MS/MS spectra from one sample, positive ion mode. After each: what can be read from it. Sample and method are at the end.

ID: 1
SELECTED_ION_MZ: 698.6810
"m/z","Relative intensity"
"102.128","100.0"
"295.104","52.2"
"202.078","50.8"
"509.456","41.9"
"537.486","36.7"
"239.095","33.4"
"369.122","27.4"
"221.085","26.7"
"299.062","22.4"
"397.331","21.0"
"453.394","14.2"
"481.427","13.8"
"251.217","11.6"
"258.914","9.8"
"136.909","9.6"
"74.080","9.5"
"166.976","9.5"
Tentative composition C47H88NO2+. The spectrum may be mixed. Retention time: 11.8 min. Energy setting: 23.

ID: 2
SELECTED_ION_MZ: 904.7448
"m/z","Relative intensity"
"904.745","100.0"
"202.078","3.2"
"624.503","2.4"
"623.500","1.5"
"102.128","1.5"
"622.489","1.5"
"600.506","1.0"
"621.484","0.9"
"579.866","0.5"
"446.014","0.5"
Ion formula C57H100NaO6+; adduct and structure open. The selected precursor is its M+1 isotope peak. Retention time: 11.8 min. Energy setting: 23.

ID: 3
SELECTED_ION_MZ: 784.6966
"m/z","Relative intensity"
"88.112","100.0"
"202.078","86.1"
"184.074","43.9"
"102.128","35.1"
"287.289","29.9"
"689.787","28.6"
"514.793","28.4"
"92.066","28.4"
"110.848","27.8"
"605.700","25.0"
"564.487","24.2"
No confident formula. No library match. Retention time: 11.8 min. Energy setting: 23.

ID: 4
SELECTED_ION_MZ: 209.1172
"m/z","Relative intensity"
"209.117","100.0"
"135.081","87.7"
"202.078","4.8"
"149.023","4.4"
Likely formula C12H16O3 ([M+H]+, ion C12H17O3+). Retention time: 11.8 min. Energy setting: 23.
Peak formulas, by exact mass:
  135.081 C9H11O+ (loss of C3H6O2)
  209.117 C12H17O3+ (precursor)

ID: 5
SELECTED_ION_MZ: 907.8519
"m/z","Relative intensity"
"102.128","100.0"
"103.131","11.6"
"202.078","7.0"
Tentative composition C57H112NO6+. The selected precursor is its M+1 isotope peak. Retention time: 11.8 min. Energy setting: 23.

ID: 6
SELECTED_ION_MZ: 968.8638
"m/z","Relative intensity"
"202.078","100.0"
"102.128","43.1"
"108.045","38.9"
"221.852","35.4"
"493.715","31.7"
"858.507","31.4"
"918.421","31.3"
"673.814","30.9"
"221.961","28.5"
Tentative composition C62H114NO6+. Retention time: 11.8 min. Energy setting: 23.

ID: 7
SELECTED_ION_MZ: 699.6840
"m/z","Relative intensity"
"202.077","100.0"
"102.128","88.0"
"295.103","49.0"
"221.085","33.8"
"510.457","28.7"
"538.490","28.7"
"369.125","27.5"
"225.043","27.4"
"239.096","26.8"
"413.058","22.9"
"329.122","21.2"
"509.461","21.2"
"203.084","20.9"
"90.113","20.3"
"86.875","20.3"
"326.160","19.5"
Tentative composition C47H88NO2+. The selected precursor is its M+1 isotope peak. The spectrum may be mixed. Retention time: 11.8 min. Energy setting: 23.

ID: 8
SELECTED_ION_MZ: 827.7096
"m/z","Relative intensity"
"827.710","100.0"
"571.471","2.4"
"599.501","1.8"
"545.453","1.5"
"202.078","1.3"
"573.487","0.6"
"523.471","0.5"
Likely formula C51H96O6 ([M+Na]+, ion C51H96NaO6+). Likely class: Glycerolipids. This scan alone may not settle the call. Retention time: 11.8 min. Energy setting: 23.
Peak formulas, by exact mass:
  523.471 C33H63O4+
  545.453 C33H62NaO4+
  571.471 C35H64NaO4+
  599.501 C37H68NaO4+
  827.710 C51H96NaO6+ (precursor)

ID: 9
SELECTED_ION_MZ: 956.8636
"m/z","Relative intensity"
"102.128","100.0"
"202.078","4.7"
Tentative composition C61H114NO6+. Retention time: 11.8 min. Energy setting: 23.

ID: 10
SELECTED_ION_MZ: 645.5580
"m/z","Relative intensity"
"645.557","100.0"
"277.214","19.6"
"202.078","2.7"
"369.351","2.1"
Tentatively the lipid CE 16:1 (C43H74O2, [M+Na]+). This ion alone may not settle the call. Retention time: 11.8 min. Energy setting: 23.
Peak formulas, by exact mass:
  277.214 C16H30NaO2+
  369.351 C27H45+
  645.557 C43H74NaO2+ (precursor)

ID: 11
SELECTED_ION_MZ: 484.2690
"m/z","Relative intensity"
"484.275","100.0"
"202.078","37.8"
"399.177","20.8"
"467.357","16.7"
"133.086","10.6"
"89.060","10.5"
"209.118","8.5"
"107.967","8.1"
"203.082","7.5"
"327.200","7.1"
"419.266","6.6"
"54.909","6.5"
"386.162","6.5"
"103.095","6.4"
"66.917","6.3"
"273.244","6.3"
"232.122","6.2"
No confident formula. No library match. Retention time: 11.8 min. Energy setting: 23.

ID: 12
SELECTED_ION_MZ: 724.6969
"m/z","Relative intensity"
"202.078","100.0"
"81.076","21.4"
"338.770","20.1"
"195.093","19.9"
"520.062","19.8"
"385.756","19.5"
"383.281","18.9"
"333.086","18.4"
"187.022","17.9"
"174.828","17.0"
Tentative composition C49H90NO2+. This scan alone may not settle the call. Some main peaks are unassigned, so the spectrum may be mixed. Retention time: 11.8 min. Energy setting: 23.

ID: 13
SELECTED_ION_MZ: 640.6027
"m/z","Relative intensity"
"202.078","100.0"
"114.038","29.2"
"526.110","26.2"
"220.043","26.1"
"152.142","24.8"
Tentative composition C43H78NO2+. This ion alone may not settle the call. Retention time: 11.8 min. Energy setting: 23.

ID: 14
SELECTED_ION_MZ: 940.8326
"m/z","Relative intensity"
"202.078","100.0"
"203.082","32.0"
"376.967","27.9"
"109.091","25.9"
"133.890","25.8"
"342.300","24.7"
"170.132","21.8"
Tentative composition C60H110NO6+. Retention time: 11.8 min. Energy setting: 23.

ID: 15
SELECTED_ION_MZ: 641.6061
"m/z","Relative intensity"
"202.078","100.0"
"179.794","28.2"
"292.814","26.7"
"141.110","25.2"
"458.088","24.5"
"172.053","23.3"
Tentative composition C43H78NO2+. The selected precursor is its M+1 isotope peak. Retention time: 11.9 min. Energy setting: 23.

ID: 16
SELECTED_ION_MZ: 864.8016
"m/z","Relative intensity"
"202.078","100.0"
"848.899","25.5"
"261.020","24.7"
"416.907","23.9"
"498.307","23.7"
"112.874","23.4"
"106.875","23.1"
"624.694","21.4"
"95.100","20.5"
Tentative composition C54H106NO6+. Retention time: 11.9 min. Energy setting: 23.

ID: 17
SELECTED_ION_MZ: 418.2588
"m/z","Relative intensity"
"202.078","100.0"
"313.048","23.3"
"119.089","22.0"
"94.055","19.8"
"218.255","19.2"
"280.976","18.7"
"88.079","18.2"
Tentative composition C24H36NO5+. This ion alone may not settle the call. Retention time: 11.9 min. Energy setting: 23.

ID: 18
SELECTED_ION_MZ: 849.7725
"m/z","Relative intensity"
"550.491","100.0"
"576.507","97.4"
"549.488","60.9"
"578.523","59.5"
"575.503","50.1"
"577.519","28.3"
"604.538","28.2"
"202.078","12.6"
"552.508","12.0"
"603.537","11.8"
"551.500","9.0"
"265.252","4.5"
Ion formula C53H102NO6+; adduct and structure open. The selected precursor is its M+1 isotope peak. Retention time: 11.9 min. Energy setting: 23.

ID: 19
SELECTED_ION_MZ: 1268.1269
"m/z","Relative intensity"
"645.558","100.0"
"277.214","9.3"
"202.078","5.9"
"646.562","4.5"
Tentative composition C86H148NaO4+. Some main peaks are unassigned, so the spectrum may be mixed. Retention time: 11.9 min. Energy setting: 23.

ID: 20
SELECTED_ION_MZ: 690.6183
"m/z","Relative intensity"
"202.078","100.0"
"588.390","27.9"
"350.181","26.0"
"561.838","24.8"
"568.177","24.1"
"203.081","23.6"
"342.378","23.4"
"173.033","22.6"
Tentative composition C47H80NO2+. This scan alone may not settle the call. Some main peaks are unassigned, so the spectrum may be mixed. Retention time: 11.9 min. Energy setting: 23.

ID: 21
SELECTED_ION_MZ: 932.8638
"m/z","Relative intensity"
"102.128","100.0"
Tentative composition C59H114NO6+. Likely class: Glycerolipids. Retention time: 11.9 min. Energy setting: 23.

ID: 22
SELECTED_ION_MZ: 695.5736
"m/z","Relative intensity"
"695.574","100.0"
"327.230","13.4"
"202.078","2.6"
Tentatively the lipid CE 20:4 (C47H76O2, [M+Na]+). This ion alone may not settle the call. Retention time: 11.9 min. Energy setting: 23.
Peak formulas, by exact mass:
  202.078 C16H10+•
  327.230 C20H32NaO2+
  695.574 C47H76NaO2+ (precursor)

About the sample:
Organism: Homo sapiens
Acquired on: Thermo Orbitrap Exploris 240
Treatment: HCMV infection (TB40/E-GFP)
Material: cultured fibroblast cells
Strain: HFF-hTERT fibroblasts
Time: 48 hours post infection
Sample: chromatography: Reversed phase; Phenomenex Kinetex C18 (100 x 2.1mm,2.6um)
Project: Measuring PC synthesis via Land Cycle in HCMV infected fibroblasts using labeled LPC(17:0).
